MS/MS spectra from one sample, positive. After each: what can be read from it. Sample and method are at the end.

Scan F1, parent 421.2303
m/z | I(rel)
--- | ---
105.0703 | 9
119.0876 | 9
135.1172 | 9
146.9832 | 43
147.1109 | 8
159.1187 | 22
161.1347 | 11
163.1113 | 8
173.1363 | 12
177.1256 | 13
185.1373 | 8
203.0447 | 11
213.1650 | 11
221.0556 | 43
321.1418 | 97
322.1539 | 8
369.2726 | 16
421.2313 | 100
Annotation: Tentatively Tri(butoxyethyl)phosphate, CCCCOCCOP(=O)(OCCOCCCC)OCCOCCCC (C18H39O7P, [M+Na]+). Class: Organic phosphoric acids and derivatives. tR 335 s.
Ranked candidates for C18H39O7P [M+Na]+: Tri(butoxyethyl)phosphate, CCCCOCCOP(=O)(OCCOCCCC)OCCOCCCC 0.64; none of these 0.36
Annotated peaks: 105.0703: C8H9+; 135.1172: C10H15+; 146.9832: C4H4O4P+; 163.1113: C11H15O+; 203.0447: C6H13NaO4P+; 213.1650: C16H21+; 321.1418: C12H27NaO6P+ (loss of C6H12O)

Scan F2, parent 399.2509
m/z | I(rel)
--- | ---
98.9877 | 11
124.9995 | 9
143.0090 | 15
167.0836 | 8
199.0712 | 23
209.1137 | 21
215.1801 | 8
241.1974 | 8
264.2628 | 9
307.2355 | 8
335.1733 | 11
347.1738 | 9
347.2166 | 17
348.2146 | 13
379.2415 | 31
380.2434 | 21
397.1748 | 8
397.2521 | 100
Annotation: Composition C18H40O7P+; not identified further. This ion alone may not settle the call. Some main peaks are unassigned, so the spectrum may be mixed. tR 336 s.

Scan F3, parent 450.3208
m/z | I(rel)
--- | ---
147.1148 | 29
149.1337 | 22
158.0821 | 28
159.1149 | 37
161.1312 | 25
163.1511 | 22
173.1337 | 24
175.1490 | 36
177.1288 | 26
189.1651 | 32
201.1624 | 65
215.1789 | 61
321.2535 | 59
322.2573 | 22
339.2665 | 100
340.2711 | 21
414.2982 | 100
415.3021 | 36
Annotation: [M+H]+ of C26H43NO5, probably Glycoursodeoxycholic acid, CC(CCC(=O)NCC(=O)O)C1CCC2C3C(O)CC4CC(O)CCC4(C)C3CCC12C. Class: Steroids and steroid derivatives. tR 337 s.
Ranked candidates for C26H43NO5 [M+H]+: Glycoursodeoxycholic acid, CC(CCC(=O)NCC(=O)O)C1CCC2C3C(O)CC4CC(O)CCC4(C)C3CCC12C 0.83; glycodeoxycholic acid, CC(CCC(=O)NCC(=O)O)C1CCC2C3CCC4CC(O)CCC4(C)C3CC(O)C12C 0.03; none of these 0.14
Annotated peaks: 158.0821: C7H12NO3+ (piece *C(C)CCC(=O)NCC(=O)O); 161.1312: C12H17+; 173.1337: C13H17+; 175.1490: C13H19+; 189.1651: C14H21+; 201.1624: C15H21+; 215.1789: C16H23+; 339.2665: C24H35O+ (loss of C2H9NO4); 414.2982: C26H40NO3+ (loss of 2 H2O)

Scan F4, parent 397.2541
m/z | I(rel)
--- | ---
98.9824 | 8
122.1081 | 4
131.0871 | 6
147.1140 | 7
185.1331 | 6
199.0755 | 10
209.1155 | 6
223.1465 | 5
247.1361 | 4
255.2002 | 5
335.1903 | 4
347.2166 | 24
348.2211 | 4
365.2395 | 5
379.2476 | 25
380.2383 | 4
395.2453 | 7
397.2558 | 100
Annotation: Tentative composition C20H38NaO6+. This scan alone may not settle the call. tR 338 s.

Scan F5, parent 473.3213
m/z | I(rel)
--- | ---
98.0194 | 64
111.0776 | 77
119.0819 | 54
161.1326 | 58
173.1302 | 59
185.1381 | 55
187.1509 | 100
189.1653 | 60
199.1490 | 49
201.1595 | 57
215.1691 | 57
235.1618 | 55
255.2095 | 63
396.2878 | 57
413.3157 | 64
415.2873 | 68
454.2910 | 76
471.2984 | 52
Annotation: Tentative composition C29H45O5+. This scan alone may not settle the call. tR 338 s.

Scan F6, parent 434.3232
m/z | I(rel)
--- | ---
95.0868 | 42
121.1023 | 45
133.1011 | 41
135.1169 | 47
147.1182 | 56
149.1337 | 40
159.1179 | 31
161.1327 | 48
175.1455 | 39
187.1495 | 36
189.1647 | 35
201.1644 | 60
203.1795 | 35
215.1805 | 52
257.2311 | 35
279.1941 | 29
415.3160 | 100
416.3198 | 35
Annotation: Composition C26H44NO4+; not identified further. tR 347 s.

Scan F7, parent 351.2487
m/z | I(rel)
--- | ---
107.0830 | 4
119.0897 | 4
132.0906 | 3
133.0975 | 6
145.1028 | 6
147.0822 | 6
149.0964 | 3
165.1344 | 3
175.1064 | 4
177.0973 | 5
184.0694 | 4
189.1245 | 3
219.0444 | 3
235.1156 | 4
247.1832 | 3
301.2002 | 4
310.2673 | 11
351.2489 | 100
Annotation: Unknown. tR 348 s.

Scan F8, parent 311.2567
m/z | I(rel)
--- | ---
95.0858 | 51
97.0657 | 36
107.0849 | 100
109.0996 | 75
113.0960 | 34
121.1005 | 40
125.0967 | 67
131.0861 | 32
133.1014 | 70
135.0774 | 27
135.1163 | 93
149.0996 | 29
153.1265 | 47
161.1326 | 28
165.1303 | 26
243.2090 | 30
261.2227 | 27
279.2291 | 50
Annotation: Ion C19H35O3+, likely [M+H]+ of C19H34O3; structure open. tR 348 s.
Annotated peaks: 95.0858: C7H11+; 97.0657: C6H9O+; 107.0849: C8H11+; 113.0960: C7H13O+ (loss of C12H22O2); 121.1005: C9H13+ (loss of C10H22O3); 125.0967: C8H13O+ (loss of C11H22O2); 131.0861: C10H11+ (loss of C9H24O3); 133.1014: C10H13+ (loss of C9H22O3); 135.1163: C10H15+ (loss of C9H20O3); 153.1265: C10H17O+ (loss of C9H18O2); 161.1326: C12H17+ (loss of C7H18O3); 243.2090: C18H27+ (loss of CH8O3); 261.2227: C18H29O+ (loss of CH6O2)

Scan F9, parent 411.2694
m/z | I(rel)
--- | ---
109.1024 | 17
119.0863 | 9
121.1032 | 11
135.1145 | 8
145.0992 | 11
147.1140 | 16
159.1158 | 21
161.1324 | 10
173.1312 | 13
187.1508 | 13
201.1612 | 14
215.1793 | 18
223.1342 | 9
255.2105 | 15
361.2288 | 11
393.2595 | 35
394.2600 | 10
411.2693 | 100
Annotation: Formula candidates: C21H40NaO6+ (68% of fragment height). Mass differences fit H2O to 393.2595. By mass alone: 161.1324 C12H17+, 119.0863 C9H11+. tR 351 s.

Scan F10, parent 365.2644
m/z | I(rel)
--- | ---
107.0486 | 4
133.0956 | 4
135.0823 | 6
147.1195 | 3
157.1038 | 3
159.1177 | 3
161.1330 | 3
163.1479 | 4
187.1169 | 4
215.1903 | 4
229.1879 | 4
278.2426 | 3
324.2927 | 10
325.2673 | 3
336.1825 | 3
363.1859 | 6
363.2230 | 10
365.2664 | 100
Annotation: Tentative composition C22H37O4+. This scan alone may not settle the call. tR 364 s.

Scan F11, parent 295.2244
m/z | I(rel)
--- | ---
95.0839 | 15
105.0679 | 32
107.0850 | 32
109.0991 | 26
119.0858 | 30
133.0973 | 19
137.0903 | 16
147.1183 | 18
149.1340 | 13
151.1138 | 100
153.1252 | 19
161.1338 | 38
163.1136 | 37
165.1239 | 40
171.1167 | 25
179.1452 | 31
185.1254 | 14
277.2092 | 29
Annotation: Composition C18H31O3+; not identified further. Some main peaks are unassigned, so the spectrum may be mixed. tR 374 s.

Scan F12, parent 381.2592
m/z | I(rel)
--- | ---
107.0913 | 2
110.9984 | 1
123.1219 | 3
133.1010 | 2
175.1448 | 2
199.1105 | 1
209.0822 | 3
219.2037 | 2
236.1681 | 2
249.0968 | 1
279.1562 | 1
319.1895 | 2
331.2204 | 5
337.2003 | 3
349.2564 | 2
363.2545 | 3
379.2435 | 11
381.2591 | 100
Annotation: By mass alone: 133.1010 C10H13+. tR 377 s.

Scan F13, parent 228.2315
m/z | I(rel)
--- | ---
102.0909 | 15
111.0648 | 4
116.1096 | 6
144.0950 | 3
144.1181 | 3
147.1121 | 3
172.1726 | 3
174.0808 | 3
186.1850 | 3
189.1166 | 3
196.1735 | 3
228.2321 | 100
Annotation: Ion C14H30NO+, likely [M+H]+ of C14H29NO; structure open. tR 386 s.

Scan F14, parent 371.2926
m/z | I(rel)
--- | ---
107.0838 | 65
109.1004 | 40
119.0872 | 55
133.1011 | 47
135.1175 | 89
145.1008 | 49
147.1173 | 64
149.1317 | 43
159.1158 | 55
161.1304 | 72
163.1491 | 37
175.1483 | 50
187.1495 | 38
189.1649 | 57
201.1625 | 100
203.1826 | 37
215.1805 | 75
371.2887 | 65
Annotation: Formula candidates: C25H39O2+ (71% of fragment height). If C25H39O2+: fragments: 215.1805 C16H23+, 201.1625 C15H21+, 189.1649 C14H21+, 175.1483 C13H19+, 163.1491 C12H19+, 159.1158 C12H15+, 149.1317 C11H17+, 147.1173 C11H15+, 145.1008 C11H13+, 135.1175 C10H15+, 133.1011 C10H13+, 109.1004 C8H13+. tR 386 s.

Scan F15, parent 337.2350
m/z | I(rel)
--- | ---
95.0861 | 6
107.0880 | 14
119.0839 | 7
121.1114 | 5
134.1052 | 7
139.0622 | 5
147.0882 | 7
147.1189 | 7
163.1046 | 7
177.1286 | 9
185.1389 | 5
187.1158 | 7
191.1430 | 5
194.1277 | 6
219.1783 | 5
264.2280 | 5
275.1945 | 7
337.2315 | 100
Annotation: Tentative composition C18H34NaO4+. This ion alone may not settle the call. tR 394 s.

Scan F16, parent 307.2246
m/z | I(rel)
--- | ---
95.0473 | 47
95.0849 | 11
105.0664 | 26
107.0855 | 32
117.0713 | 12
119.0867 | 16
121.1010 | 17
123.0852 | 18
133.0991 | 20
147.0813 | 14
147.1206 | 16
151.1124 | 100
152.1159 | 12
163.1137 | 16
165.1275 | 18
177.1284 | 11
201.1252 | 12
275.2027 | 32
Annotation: Tentative composition C19H31O3+. This scan alone may not settle the call. tR 394 s.

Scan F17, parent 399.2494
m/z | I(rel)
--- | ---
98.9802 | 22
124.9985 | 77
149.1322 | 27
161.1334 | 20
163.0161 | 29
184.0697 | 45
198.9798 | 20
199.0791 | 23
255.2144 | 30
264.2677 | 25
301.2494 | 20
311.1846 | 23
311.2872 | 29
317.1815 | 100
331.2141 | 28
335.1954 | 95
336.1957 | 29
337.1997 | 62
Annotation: By mass alone: 161.1334 C12H17+, 149.1322 C11H17+. tR 413 s.

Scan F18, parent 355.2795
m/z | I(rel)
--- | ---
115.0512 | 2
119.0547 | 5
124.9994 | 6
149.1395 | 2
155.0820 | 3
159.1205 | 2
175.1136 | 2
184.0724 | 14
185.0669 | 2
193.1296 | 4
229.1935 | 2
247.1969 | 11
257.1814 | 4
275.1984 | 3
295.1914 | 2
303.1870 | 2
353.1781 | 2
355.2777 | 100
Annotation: By mass alone: 149.1395 C5H17N4O+. tR 415 s.

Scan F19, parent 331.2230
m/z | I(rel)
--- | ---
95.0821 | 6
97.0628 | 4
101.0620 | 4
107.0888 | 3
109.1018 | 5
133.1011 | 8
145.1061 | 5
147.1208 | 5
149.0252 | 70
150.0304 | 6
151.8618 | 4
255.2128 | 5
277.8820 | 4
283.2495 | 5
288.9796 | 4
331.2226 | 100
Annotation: Composition C19H32NaO3+; not identified further. This ion alone may not settle the call. tR 420 s.

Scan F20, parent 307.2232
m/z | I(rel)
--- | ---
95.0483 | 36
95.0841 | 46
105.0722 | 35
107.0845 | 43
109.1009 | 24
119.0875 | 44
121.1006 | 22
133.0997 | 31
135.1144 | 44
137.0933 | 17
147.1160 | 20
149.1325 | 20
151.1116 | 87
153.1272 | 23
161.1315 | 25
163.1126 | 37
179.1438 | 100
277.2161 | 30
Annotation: Formula candidates: C19H31O3+ (73% of fragment height). By mass alone: 109.1009 C8H13+. tR 421 s.

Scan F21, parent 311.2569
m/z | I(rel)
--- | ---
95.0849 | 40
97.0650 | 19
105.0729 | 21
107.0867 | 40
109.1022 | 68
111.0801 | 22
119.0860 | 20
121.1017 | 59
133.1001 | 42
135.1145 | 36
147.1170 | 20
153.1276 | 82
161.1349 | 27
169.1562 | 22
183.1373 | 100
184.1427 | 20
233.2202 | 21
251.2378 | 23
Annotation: Tentatively the lipid FA 18:2;O methyl ester (C19H34O3, [M+H]+). tR 437 s.
Annotated peaks: 95.0849: C7H11+; 97.0650: C6H9O+; 107.0867: C8H11+; 109.1022: C8H13+; 111.0801: C7H11O+; 119.0860: C9H11+ (loss of C10H24O3); 121.1017: C9H13+ (loss of C10H22O3); 133.1001: C10H13+ (loss of C9H22O3); 147.1170: C11H15+ (loss of C8H20O3); 153.1276: C10H17O+ (loss of C9H18O2); 183.1373: C11H19O2+ (loss of C8H16O); 251.2378: C17H31O+ (loss of C2H4O2)

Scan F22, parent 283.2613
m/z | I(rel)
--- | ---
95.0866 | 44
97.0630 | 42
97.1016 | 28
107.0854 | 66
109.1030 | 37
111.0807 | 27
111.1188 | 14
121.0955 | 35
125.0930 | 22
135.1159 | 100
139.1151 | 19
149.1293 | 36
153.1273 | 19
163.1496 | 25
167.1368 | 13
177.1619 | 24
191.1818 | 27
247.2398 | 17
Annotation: Composition C18H35O2+; not identified further. This scan alone may not settle the call. Some main peaks are unassigned, so the spectrum may be mixed. tR 458 s.

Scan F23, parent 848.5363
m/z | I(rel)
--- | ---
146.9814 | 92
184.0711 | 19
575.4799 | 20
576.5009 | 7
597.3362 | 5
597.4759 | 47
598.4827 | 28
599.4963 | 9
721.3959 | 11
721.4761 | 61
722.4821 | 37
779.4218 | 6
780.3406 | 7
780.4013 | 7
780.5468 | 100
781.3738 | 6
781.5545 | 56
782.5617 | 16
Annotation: Tentative composition C45H80NNaO10P+. This ion alone may not settle the call. tR 468 s.
Annotated peaks: 146.9814: C2H5NaO4P+; 576.5009: C36H66NO4+

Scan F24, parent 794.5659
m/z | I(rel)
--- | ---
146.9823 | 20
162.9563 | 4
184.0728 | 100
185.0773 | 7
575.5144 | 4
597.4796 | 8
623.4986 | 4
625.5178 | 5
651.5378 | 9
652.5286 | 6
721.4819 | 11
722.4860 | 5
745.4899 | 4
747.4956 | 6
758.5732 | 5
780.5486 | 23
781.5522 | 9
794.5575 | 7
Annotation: Ion C45H81NO8P+, likely [M+H]+ of C45H80NO8P; structure open. Class: Glycerophospholipids. This scan alone may not settle the call. tR 478 s.
Annotated peaks: 184.0728: C5H15NO4P+; 651.5378: C43H71O4+ (loss of C2H10NO4P); 721.4819: C41H70O8P+ (loss of C4H11N); 780.5486: C44H79NO8P+ (loss of CH2)

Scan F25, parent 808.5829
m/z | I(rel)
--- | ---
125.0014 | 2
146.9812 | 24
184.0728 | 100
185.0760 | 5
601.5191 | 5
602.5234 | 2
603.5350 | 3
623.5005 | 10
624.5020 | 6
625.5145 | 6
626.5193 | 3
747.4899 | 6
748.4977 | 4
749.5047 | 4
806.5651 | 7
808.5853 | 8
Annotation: Tentatively the lipid PC 38:5 (C46H82NO8P, [M+H]+). tR 482 s.
Annotated peaks: 184.0728: C5H15NO4P+; 601.5191: C39H69O4+; 749.5047: C43H74O8P+ (loss of C3H9N); 808.5853: C46H83NO8P+ precursor

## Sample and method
Source given for the study: animalia
Instrument: maXis
Preparation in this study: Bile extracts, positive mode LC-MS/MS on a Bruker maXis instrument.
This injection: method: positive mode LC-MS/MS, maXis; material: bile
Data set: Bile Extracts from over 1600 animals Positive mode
Tags: Bile Acids, Animals, Bile Salts
